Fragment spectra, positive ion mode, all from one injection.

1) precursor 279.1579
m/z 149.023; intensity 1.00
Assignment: [M+H]+ of C16H22O4; a weak lead is Dibutyl phthalate, CCCCOC(=O)c1ccccc1C(=O)OCCCC or something close to it. Likely class: Benzene and substituted derivatives. (p = 0.52). tR 69.0 min.
Structure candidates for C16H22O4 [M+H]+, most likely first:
- 0.52 Dibutyl phthalate, CCCCOC(=O)c1ccccc1C(=O)OCCCC
- 0.07 Diisobutyl phthalate, CC(C)COC(=O)c1ccccc1C(=O)OCC(C)C
- 0.05 MEHP, CCCCC(CC)COC(=O)c1ccccc1C(=O)O
- 0.36 other
Assigned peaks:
- 149.023: C8H5O3+

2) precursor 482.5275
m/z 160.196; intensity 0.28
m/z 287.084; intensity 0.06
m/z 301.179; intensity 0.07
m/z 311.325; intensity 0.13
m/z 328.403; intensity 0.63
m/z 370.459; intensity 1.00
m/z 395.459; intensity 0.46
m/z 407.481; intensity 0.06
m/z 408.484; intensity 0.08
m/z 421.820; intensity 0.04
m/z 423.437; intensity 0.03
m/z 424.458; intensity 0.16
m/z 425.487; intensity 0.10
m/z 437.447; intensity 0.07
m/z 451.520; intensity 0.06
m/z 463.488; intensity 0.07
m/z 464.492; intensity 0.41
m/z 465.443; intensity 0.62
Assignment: Ion formula C32H68NO+; adduct and structure open. This scan alone may not settle the call. Some main peaks are unassigned, so the spectrum may be mixed. tR 70.2 min.

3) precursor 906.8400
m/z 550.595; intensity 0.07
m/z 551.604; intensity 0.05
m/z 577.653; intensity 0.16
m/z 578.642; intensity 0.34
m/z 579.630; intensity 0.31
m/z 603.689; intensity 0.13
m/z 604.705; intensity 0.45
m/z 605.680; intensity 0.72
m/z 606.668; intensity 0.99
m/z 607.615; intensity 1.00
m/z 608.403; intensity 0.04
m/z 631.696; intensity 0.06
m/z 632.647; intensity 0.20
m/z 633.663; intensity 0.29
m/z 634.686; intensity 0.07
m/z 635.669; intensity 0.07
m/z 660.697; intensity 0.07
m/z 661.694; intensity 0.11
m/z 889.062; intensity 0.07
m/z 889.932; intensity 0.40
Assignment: Best ion formula, uncertain: C57H112NO6+. This scan alone may not settle the call. tR 71.5 min.

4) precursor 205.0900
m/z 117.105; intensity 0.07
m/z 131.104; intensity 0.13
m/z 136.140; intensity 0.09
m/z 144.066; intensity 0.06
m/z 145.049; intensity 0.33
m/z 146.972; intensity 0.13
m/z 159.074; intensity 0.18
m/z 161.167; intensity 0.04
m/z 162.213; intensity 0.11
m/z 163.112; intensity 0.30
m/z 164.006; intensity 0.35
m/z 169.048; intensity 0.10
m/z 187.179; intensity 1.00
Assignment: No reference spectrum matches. No confident formula. tR 80.6 min.

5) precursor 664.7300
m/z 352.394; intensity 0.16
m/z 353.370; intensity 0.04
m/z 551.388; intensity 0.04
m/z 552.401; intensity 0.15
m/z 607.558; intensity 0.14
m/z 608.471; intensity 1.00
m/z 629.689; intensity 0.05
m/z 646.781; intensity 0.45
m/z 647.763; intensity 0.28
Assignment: Likely inorganic or metal-containing ion. This scan alone may not settle the call. (p = 0.72). tR 84.0 min.

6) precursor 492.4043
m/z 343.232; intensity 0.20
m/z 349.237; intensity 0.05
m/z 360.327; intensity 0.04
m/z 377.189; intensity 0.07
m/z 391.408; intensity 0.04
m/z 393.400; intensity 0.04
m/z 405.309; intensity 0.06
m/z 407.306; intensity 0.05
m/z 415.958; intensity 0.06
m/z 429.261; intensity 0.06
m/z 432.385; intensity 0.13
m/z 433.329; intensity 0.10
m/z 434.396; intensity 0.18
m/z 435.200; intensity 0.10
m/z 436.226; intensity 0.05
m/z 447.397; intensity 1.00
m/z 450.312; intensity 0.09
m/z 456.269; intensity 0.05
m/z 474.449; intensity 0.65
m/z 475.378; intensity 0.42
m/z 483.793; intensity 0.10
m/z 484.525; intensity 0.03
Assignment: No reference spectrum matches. No confident formula. Losses from the precursor: NH3 to 475.378, C2H4O2 to 432.385. tR 87.1 min.

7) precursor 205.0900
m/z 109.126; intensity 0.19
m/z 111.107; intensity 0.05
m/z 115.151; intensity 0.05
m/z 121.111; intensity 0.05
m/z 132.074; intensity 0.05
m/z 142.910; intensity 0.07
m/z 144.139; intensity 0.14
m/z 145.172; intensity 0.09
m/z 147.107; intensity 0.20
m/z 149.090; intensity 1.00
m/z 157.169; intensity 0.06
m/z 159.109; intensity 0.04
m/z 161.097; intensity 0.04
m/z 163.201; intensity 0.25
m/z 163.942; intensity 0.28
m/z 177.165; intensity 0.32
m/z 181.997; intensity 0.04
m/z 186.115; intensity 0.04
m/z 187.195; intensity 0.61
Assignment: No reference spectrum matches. No confident formula. tR 87.1 min.

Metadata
Source: Homo sapiens
Instrument: LTQ Orbitrap Velos
Sample metadata: material: primary lung fibroblasts; treatment: mock infection (control); method: lipidomics LC-MS/MS, HSST3 column, positive mode; time: 36 h
Data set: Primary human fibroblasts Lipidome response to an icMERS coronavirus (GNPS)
